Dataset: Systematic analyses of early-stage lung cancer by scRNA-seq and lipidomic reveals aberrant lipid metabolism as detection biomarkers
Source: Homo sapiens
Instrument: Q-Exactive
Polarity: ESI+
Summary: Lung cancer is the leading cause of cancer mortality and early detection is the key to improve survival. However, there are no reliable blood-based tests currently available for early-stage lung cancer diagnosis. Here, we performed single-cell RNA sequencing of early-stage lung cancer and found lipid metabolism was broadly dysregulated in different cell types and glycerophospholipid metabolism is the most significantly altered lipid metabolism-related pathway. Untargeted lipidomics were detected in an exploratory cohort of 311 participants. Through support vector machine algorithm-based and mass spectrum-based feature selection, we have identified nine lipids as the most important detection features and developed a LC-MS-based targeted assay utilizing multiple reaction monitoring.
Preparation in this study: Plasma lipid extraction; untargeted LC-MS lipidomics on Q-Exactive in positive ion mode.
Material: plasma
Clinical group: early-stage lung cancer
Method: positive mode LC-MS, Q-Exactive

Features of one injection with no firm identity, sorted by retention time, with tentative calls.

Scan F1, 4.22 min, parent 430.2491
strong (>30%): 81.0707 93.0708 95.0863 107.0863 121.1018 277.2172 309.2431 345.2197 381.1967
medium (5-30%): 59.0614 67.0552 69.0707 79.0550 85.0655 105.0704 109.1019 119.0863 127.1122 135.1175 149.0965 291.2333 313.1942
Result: Small ions: 135.1175 C10H15+, 121.1018 C9H13+, 119.0863 C9H11+, 109.1019 C8H13+, 107.0863 C8H11+, 105.0704 C8H9+, 95.0863 C7H11+, 93.0708 C7H9+, 81.0707 C6H9+, 79.0550 C6H7+, 69.0707 C5H9+, 67.0552 C5H7+, 59.0614 C2H7N2+. Tentative formulas, best first: C27H32N3O2+ 0.27.

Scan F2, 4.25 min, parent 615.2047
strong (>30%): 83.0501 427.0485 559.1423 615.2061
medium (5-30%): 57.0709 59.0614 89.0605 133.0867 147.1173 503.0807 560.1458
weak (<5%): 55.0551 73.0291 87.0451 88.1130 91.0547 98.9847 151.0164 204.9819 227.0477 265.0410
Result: Neutral losses: C4H8 to 559.1423. Small ions: 89.0605 C4H9O2+, 88.1130 C5H14N+, 59.0614 C2H7N2+, 57.0709 C4H9+.

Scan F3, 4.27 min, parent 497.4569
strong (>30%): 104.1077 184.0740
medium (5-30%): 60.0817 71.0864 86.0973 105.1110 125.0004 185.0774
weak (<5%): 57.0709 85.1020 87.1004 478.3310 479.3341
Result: Small ions: 104.1077 C5H14NO+, 86.0973 C5H12N+, 71.0864 C5H11+, 60.0817 C3H10N+.

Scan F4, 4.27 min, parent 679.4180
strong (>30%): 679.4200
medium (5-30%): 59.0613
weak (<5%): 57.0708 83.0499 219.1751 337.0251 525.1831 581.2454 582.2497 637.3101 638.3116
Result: Ion formula C39H60NaO8+; adduct and structure open. Another ion of the same compound would help confirm this.

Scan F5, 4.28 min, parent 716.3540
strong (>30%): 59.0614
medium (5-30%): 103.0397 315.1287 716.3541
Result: Small ions: 103.0397 C4H7O3+, 59.0614 C2H7N2+.

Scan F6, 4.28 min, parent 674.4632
strong (>30%): 103.0397 [C4H7O3+] 107.0498 [C7H7O+ hydroxybenzyl] 163.1122 [C11H15O+] 267.1233 [C14H19O5+] 323.1862 [C18H27O5+] 489.2497 [C27H37O8+] 527.3022 545.3131 [C31H45O8+]
medium (5-30%): 71.0501 [C4H7O+] 83.0500 [C5H7O+] 101.0604 [C5H9O2+] 149.0602 [C9H9O2+] 161.0813 [C7H13O4+] 219.1749 [C15H23O+] 268.1268 317.1258 [C14H21O8+] 324.1894 415.1761 433.1867 [C23H29O8+] 471.2397 528.3067 546.3162
Result: [M+NH4]+ of C39H60O8, probably CC(C)(C)c1cc(CCC(=O)OCC(CO)(CO)COC(=O)CCc2cc(C(C)(C)C)c(O)c(C(C)(C)C)c2)cc(C(C)(C)C)c1O. Likely class: Benzene and substituted derivatives.
Chance of each structure for C39H60O8 [M+NH4]+: CC(C)(C)c1cc(CCC(=O)OCC(CO)(CO)COC(=O)CCc2cc(C(C)(C)C)c(O)c(C(C)(C)C)c2)cc(C(C)(C)C)c1O 0.75; not listed 0.25

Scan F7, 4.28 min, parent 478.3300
strong (>30%): 86.0973 [C5H12N+] 478.3307 [C24H49NO6P+ precursor]
medium (5-30%): 59.0614 71.0739 88.1129 [C5H14N+] 125.0004 [C2H6O4P+] 163.0160 [C5H8O4P+] 184.0742 419.2568 [C21H40O6P+ loss of C3H9N]
weak (<5%): 57.0709 [C4H9+] 71.0865 [C5H11+] 85.1020 95.0863 [C7H11+] 102.1284 181.0265 [C5H10O5P+]
Result: Probably LPC 16:0, C24H50NO7P, as [M+H-H2O]+.

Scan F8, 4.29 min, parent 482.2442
strong (>30%): 59.0614 89.0606 133.0865 283.1759 315.1283 465.2198 [C23H39Cl2O5+ loss of NH3]
medium (5-30%): 57.0710 [C4H9+] 71.0864 [C5H11+] 85.1021 [C6H13+] 103.0399 [C4H7O3+] 104.1080 177.1125 316.1321 359.1547 466.2224
weak (<5%): 69.0706 91.9297 102.1282 147.0806 [C10H11O+] 184.0744 340.2946 465.3784
Result: Ion formula probably C23H42Cl2NO5+.
Chance of each structure for C23H38Cl2O5 [M+NH4]+: CCCCCCCCCc1cc(Cl)c(OCCOCCOCCOCCO)c(Cl)c1 (in silico) 0.16; not listed 0.84
